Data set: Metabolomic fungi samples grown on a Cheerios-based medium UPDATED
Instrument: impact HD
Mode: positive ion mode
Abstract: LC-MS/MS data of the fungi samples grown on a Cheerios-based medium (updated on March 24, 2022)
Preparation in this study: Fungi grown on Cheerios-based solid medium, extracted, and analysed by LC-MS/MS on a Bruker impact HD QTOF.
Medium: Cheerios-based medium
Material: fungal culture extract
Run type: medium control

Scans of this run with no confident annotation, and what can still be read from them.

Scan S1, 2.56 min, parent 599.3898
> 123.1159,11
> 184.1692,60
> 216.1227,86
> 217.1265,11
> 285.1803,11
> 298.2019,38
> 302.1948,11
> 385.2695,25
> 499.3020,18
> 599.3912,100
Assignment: Low-mass fragments fit 123.1159 C9H15+. No confident formula. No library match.

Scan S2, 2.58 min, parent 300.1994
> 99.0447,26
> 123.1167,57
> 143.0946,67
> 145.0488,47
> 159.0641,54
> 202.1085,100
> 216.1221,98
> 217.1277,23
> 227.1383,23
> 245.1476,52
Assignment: Low-mass fragments fit 123.1167 C9H15+. No confident formula. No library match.

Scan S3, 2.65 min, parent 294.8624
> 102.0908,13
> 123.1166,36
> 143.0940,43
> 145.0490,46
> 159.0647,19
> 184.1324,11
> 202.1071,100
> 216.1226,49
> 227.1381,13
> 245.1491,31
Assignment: No confident formula. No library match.

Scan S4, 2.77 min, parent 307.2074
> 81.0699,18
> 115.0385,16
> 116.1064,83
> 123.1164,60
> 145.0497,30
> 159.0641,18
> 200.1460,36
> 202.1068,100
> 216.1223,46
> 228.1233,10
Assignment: Low-mass fragments fit 123.1164 C9H15+, 81.0699 C6H9+. No confident formula. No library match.

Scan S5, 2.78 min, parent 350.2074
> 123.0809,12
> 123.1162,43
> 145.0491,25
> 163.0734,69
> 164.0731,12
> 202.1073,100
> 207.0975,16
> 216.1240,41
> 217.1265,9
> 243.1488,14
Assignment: Low-mass fragments fit 123.1162 C9H15+. Tentative formulas, best first: C18H28N3O4+ (67% of fragment height). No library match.

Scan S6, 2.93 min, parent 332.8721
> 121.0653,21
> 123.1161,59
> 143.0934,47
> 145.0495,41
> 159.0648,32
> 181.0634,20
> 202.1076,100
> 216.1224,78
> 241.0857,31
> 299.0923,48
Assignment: Low-mass fragments fit 123.1161 C9H15+, 121.0653 C8H9O+. No confident formula. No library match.

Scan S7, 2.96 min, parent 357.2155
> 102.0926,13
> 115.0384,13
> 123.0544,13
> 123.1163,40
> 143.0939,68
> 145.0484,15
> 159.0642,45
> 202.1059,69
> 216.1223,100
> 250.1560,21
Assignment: Reads as magnesium adduct ion (MgC17H34N2O2Cl+). Estimated probability 0.51.

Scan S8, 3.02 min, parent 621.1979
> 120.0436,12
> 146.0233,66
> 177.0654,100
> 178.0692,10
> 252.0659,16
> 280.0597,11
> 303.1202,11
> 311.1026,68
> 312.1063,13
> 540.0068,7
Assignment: Best ion formula, uncertain: C34H29N4O8+. Estimated probability 0.75.
Peak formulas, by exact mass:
  120.0436: C7H6NO+
  177.0654: C9H9N2O2+
  252.0659: C15H10NO3+
  280.0597: C16H10NO4+
  311.1026: C17H15N2O4+

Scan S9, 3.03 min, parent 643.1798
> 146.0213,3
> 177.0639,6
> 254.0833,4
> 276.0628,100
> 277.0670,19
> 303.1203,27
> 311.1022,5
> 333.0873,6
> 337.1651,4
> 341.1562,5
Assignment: Best ion formula, uncertain: C34H28N4NaO8+. This ion alone may not settle the call. Estimated probability 0.74.
Peak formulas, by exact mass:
  276.0628: C15H11NNaO3+

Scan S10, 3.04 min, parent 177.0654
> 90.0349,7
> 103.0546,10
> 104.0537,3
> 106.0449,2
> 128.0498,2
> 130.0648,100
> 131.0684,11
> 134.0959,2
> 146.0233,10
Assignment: Best ion formula, uncertain: C9H9N2O2+.

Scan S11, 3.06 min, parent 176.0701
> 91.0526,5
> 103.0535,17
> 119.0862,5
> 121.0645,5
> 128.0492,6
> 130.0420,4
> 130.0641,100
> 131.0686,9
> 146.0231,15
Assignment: Likely Indole-3-acetic acid, O=C(O)Cc1c[nH]c2ccccc12 (C10H9NO2, [M+H]+). Estimated probability 0.74.
Peak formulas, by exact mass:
  103.0535: C8H7+
  121.0645: C8H9O+
  128.0492: C9H6N+
  130.0641: C9H8N+ indolylmethyl (quinolinium)
Possible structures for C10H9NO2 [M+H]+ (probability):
  Indole-3-acetic acid, O=C(O)Cc1c[nH]c2ccccc12, p=0.74
  not listed, p=0.26

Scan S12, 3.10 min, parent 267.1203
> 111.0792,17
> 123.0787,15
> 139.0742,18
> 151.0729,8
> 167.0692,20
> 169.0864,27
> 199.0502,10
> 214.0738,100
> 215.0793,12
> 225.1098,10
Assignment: Best ion formula, uncertain: C12H20NaO5+. This ion alone may not settle the call. Much of the strong signal is not assigned to this ion.

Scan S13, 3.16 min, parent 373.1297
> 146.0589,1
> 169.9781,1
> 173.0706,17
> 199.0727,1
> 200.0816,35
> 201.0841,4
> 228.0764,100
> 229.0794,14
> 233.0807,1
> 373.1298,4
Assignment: Tentatively Alantrypinone, CC12NC(=O)C(CC13C(=O)Nc1ccccc13)n1c2nc2ccccc2c1=O (C21H16N4O3, [M+H]+). Estimated probability 0.60.
Peak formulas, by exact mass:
  173.0706: C10H9N2O+
  200.0816: C11H10N3O+
  228.0764: C12H10N3O2+
  373.1298: C21H17N4O3+ (precursor)
Possible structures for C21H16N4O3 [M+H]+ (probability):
  Alantrypinone, CC12NC(=O)C(CC13C(=O)Nc1ccccc13)n1c2nc2ccccc2c1=O, p=0.60
  not listed, p=0.40

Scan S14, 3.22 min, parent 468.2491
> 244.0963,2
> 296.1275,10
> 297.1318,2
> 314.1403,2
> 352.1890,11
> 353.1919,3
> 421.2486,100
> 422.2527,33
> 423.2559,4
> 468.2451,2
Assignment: Likely formula C26H33N3O5 ([M+H]+, ion C26H34N3O5+).

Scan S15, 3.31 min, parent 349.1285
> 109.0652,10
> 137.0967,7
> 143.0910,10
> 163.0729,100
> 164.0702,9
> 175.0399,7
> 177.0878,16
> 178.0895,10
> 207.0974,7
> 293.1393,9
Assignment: Best ion formula, uncertain: C18H21O7+. The call may need more than this one scan. Much of the strong signal is not assigned to this ion.

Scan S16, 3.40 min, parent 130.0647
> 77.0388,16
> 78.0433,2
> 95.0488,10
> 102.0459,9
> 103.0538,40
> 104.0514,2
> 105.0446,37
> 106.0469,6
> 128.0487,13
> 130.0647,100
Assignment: Composition C9H8N+; not identified further. A better scan would help confirm this.

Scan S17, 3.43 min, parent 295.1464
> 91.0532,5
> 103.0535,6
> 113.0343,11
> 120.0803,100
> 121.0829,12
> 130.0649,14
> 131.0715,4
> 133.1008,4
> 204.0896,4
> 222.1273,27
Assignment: Low-mass fragments fit 130.0649 C9H8N+, 120.0803 C8H10N+, 113.0343 C4H5N2O2+, 103.0535 C8H7+. No confident formula. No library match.

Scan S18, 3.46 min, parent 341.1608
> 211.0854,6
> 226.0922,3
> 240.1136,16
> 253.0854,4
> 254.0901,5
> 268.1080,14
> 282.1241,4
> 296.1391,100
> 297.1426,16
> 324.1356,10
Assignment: Tentatively aurantiomide C, CC(C)C=C1NC(=O)C(CCC(N)=O)n2c1nc1ccccc1c2=O (C18H20N4O3, [M+H]+). Likely class: Diazanaphthalenes. Estimated probability 0.55.
Peak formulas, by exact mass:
  211.0854: C13H11N2O+
  268.1080: C15H14N3O2+
  296.1391: C17H18N3O2+
Possible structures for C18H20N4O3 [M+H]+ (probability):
  aurantiomide C, CC(C)C=C1NC(=O)C(CCC(N)=O)n2c1nc1ccccc1c2=O, p=0.55
  not listed, p=0.45

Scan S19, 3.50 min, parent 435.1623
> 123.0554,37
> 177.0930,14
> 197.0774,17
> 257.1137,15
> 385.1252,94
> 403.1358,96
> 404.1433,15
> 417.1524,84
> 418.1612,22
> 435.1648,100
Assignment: Precursor loses CH4O to 403.1358. Low-mass fragments fit 123.0554 C6H7N2O+. Tentative formulas, best first: C18H23N6O7+ (72% of fragment height). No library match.

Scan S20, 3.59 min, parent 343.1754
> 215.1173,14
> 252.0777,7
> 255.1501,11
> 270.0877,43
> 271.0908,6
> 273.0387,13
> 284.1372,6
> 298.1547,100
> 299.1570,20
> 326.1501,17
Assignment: Tentatively Polonimide C, CC(C)CC1NC(=O)C(CCC(N)=O)n2c1nc1ccccc1c2=O or a related isomer (C18H22N4O3, [M+H]+). Estimated probability 0.51.
Peak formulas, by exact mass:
  215.1173: C13H15N2O+
  270.0877: C14H12N3O3+
  284.1372: C16H18N3O2+
  298.1547: C17H20N3O2+
  326.1501: C18H20N3O3+
Possible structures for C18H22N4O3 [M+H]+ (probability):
  Polonimide C, CC(C)CC1NC(=O)C(CCC(N)=O)n2c1nc1ccccc1c2=O, p=0.41
  CCC(C)C1NC(=O)C(CCC(N)=O)n2c1nc1ccccc1c2=O, p=0.21
  not listed, p=0.38

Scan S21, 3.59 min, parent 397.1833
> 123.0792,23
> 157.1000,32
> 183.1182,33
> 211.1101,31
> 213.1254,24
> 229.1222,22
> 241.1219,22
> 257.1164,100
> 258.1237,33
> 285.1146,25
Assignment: Best ion formula, uncertain: C18H30NaO8+. Estimated probability 0.53.
Peak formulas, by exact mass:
  157.1000: C12H13+
  211.1101: C15H15O+
  213.1254: C13H18NaO+
  229.1222: C15H17O2+
  241.1219: C16H17O2+
  257.1164: C16H17O3+
  258.1237: C16H18O3+•

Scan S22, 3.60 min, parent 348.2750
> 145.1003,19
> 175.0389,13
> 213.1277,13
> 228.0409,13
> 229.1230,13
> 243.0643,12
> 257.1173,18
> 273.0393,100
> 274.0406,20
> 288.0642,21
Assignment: Low-mass fragments fit 145.1003 C11H13+. No confident formula. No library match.

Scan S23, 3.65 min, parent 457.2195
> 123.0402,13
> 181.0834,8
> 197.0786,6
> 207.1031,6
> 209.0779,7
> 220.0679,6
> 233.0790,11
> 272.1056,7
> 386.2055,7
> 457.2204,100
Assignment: Best ion formula, uncertain: C24H34NaO7+. A better scan would help confirm this.

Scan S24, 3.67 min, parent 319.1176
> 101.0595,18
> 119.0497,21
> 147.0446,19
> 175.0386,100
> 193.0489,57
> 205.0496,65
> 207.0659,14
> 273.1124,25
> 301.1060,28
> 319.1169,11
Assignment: Likely formula C17H18O6 ([M+H]+, ion C17H19O6+). Estimated probability 0.74.
Peak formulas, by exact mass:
  101.0595: C5H9O2+
  119.0497: C8H7O+
  175.0386: C10H7O3+
  193.0489: C10H9O4+
  205.0496: C11H9O4+
  273.1124: C16H17O4+
  301.1060: C17H17O5+
  319.1169: C17H19O6+ (precursor)
Possible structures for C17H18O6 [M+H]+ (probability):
  CC(=CCc1c(O)c2c(c(C)c1C=O)COC2=O)CCC(=O)O, p=0.10
  not listed, p=0.90

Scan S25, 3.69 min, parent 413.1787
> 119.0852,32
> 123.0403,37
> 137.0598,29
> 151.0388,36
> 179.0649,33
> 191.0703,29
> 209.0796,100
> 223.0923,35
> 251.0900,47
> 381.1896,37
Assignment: Best ion formula, uncertain: C20H29O9+. A better scan would help confirm this.

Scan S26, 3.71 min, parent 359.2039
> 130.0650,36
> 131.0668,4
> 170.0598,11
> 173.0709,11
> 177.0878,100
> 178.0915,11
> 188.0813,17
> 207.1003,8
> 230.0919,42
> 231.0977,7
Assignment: Composition C14H27N6O5+; not identified further. Likely class: Organonitrogen compounds. A better scan would help confirm this. Estimated probability 0.92.
Peak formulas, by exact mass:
  130.0650: C9H8N+
  170.0598: C11H8NO+
  173.0709: C10H9N2O+
  177.0878: C7H9N6+
  188.0813: C10H10N3O+
  230.0919: C12H12N3O2+
Possible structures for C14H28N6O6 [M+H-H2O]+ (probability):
  COCN(CO)c1nc(N(COC)COC)nc(N(COC)COC)n1, p=0.30
  not listed, p=0.70

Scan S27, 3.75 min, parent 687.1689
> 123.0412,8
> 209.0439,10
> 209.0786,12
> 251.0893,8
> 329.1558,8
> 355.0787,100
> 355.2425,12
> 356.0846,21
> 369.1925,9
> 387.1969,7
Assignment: Best ion formula, uncertain: C34H32NaO14+. Estimated probability 0.79.
Peak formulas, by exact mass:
  209.0439: C10H9O5+
  209.0786: C9H14NaO4+

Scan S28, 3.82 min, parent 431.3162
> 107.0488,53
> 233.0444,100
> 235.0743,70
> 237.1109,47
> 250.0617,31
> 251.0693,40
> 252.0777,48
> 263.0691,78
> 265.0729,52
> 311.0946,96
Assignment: Composition C27H43O4+; not identified further. A better scan would help confirm this. Much of the strong signal is not assigned to this ion.

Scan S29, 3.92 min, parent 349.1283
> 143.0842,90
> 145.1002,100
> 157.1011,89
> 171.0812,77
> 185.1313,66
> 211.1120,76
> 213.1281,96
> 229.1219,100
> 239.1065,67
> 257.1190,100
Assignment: Likely formula C18H20O7 ([M+H]+, ion C18H21O7+). Estimated probability 0.95.
Peak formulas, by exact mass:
  143.0842: C11H11+
  145.1002: C11H13+
  157.1011: C12H13+
  185.1313: C14H17+
  211.1120: C15H15O+
  229.1219: C15H17O2+
  239.1065: C16H15O2+

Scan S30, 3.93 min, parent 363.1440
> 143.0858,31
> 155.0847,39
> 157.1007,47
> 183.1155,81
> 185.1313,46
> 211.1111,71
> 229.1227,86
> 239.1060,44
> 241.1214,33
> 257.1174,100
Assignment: Likely formula C19H22O7 ([M+H]+, ion C19H23O7+). Estimated probability 0.70.
Peak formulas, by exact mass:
  143.0858: C11H11+
  155.0847: C12H11+
  157.1007: C12H13+
  183.1155: C14H15+
  185.1313: C14H17+
  211.1111: C15H15O+
  229.1227: C15H17O2+
  239.1060: C16H15O2+
  241.1214: C16H17O2+
  257.1174: C16H17O3+

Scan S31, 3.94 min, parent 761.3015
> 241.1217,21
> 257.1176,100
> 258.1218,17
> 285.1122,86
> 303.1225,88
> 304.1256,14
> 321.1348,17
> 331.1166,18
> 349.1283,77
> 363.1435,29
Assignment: Best ion formula, uncertain: C38H49O16+. Estimated probability 0.70.
Peak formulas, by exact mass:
  241.1217: C16H17O2+
  257.1176: C16H17O3+
  285.1122: C17H17O4+
  303.1225: C17H19O5+
  331.1166: C18H19O6+
  349.1283: C18H21O7+
  363.1435: C19H23O7+

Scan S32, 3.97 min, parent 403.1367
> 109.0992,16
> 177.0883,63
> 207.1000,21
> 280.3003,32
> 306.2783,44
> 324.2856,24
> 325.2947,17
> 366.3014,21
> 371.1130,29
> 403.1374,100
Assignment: Best ion formula, uncertain: C19H24NaO8+.

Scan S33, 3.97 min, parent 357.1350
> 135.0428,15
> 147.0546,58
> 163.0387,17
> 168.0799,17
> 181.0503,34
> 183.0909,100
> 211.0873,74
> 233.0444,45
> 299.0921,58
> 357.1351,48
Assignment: Likely formula C21H16N4O2 ([M+H]+, ion C21H17N4O2+). Estimated probability 0.73.
Peak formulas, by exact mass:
  135.0428: C8H7O2+
  147.0546: C8H7N2O+
  168.0799: C12H10N+
  183.0909: C12H11N2+
  299.0921: C18H11N4O+
  357.1351: C21H17N4O2+ (precursor)

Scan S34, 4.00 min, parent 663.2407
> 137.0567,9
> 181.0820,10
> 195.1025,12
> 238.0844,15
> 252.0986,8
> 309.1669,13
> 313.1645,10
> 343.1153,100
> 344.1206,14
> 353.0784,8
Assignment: Best ion formula, uncertain: C34H40NaO12+. Estimated probability 0.57.
Peak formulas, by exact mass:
  137.0567: C6H10NaO2+
  181.0820: C8H14NaO3+
  309.1669: C15H26NaO5+
  313.1645: C16H25O6+
